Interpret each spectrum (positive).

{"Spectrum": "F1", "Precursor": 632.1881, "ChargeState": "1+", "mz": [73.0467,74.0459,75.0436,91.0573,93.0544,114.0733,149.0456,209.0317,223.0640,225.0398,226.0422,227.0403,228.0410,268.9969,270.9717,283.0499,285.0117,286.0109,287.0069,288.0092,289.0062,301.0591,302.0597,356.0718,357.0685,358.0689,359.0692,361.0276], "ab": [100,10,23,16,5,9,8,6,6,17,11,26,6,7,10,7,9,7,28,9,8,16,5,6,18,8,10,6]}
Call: Small ions: 149.0456 C6H5N4O+, 93.0544 C3H9O3+, 75.0436 C3H7O2+. Retention time: 41 s. Energy setting: 50.

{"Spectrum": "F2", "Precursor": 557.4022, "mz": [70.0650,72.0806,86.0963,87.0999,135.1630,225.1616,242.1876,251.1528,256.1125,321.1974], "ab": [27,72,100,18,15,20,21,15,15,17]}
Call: Small ions: 86.0963 C5H12N+, 72.0806 C4H10N+, 70.0650 C4H8N+. Possible markers: 86.0963 (leucine or isoleucine immonium), 70.0650 (proline immonium). Retention time: 227 s. Energy setting: 50.

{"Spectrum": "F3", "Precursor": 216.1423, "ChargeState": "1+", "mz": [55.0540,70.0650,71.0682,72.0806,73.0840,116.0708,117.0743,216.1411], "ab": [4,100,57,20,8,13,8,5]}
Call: [M+H]+ of C10H18N2O3; probably H-Pro-Val-OH, CC(C)C(NC(=O)C1CCCN1)C(=O)O or a near isomer. Likely class: Carboxylic acids and derivatives. The selected precursor is its M+1 isotope peak. Confidence 0.73. Retention time: 234 s. Energy setting: 50.

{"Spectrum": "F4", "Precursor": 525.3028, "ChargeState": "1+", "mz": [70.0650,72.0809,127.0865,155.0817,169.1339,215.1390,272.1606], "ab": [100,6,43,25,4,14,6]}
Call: Ion formula probably C24H41N6O7+. Confidence 0.72. Retention time: 314 s. Energy setting: 50.

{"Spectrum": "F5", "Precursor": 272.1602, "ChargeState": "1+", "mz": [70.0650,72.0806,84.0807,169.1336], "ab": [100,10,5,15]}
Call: [M+H]+ of C12H21N3O4; probably Pro-Val-Gly, CC(C)C(NC(=O)C1CCCN1)C(=O)NCC(=O)O or a near isomer. Likely class: Carboxylic acids and derivatives. Confidence 0.80. Retention time: 404 s. Energy setting: 50.
Chance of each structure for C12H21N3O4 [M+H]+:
- Pro-Val-Gly, CC(C)C(NC(=O)C1CCCN1)C(=O)NCC(=O)O 80%
- none of these 20%

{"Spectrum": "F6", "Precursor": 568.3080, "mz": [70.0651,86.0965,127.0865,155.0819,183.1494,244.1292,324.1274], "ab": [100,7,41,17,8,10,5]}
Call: Small ions: 127.0865 C6H11N2O+, 86.0965 C5H12N+, 70.0651 C4H8N+. Possible markers: 70.0651 (proline immonium). Retention time: 412 s. Energy setting: 50.

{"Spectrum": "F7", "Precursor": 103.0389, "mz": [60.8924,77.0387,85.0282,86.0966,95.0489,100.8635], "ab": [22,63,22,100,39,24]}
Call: Losses from the precursor: H2O to 85.0282. Small ions: 85.0282 C4H5O2+. Retention time: 422 s. Energy setting: 50.

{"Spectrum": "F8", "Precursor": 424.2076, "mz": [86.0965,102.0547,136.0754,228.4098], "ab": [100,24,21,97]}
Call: Ion C20H30N3O7+, likely [M+H]+ of C20H29N3O7; structure open. Confidence 0.71. Retention time: 520 s. Energy setting: 50.
Chance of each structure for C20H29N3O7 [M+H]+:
- Ile-Glu-Tyr, CCC(C)C(N)C(=O)NC(CCC(=O)O)C(=O)NC(Cc1ccc(O)cc1)C(=O)O 28%
- Leu-Tyr-Glu, CC(C)CC(N)C(=O)NC(Cc1ccc(O)cc1)C(=O)NC(CCC(=O)O)C(=O)O 8%
- Leu-Glu-Tyr, CC(C)CC(N)C(=O)NC(CCC(=O)O)C(=O)NC(Cc1ccc(O)cc1)C(=O)O 5%
- Ile-Tyr-Glu, CCC(C)C(N)C(=O)NC(Cc1ccc(O)cc1)C(=O)NC(CCC(=O)O)C(=O)O 3%
- none of these 56%

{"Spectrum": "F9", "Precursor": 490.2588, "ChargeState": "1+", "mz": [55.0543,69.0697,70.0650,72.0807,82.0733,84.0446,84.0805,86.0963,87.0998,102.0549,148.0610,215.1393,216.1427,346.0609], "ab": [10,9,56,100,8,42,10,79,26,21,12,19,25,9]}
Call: Ion C21H37N4O9+, likely [M+H]+ of C21H36N4O9; structure open. Likely class: Polypeptides. The selected precursor is its M+1 isotope peak. Confidence 0.93. Retention time: 538 s. Energy setting: 50.

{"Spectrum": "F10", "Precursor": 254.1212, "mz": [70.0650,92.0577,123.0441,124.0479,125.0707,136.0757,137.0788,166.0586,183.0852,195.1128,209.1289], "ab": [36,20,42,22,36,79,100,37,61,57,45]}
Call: Composition C12H17N2O4+; not identified further. The selected precursor is its M+1 isotope peak. Confidence 0.94. Retention time: 543 s. Energy setting: 50.

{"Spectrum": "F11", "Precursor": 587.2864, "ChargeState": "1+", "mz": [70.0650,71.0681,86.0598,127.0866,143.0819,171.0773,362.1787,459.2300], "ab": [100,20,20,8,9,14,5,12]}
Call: Ion C24H40N7O10+, likely [M+H]+ of C24H39N7O10; structure open. Likely class: Polypeptides. The selected precursor is its M+1 isotope peak. Confidence 0.90. Retention time: 627 s. Energy setting: 50.

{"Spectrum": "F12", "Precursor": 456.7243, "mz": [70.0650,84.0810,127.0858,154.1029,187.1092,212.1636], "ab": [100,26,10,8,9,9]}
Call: Small ions: 84.0810 C5H10N+, 70.0650 C4H8N+. Possible markers: 84.0810 (lysine or pipecolate immonium), 70.0650 (proline immonium). Retention time: 766 s. Energy setting: 50.

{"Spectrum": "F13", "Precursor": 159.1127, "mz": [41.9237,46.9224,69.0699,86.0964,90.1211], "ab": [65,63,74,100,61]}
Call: Fragment formulas: 86.0964 C5H12N+, 69.0699 C5H9+. Composition C7H15N2O2+; not identified further. Some main peaks are unassigned, so the spectrum may be mixed. Retention time: 992 s. Energy setting: 50.

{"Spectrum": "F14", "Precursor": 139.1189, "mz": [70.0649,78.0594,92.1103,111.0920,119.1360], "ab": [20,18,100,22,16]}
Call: Unassigned. Retention time: 999 s. Energy setting: 50.

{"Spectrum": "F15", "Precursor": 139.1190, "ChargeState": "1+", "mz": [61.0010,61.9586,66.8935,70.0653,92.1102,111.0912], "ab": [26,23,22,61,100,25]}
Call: The ion at 70.0653 would be the monomer if this is a proton-bound dimer. Retention time: 1129 s. Energy setting: 50.

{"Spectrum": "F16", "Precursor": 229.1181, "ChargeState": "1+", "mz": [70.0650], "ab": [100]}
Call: Ion C10H17N2O4+, likely [M+H]+ of C10H16N2O4; structure open. Likely class: Carboxylic acids and derivatives. Confidence 0.86. The spectrum may be mixed. Retention time: 1153 s. Energy setting: 50.

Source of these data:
Instrument: Thermo Orbitrap Exploris 240
Run type: pooled QC
Sample metadata: material: Bacterial cells
Dataset: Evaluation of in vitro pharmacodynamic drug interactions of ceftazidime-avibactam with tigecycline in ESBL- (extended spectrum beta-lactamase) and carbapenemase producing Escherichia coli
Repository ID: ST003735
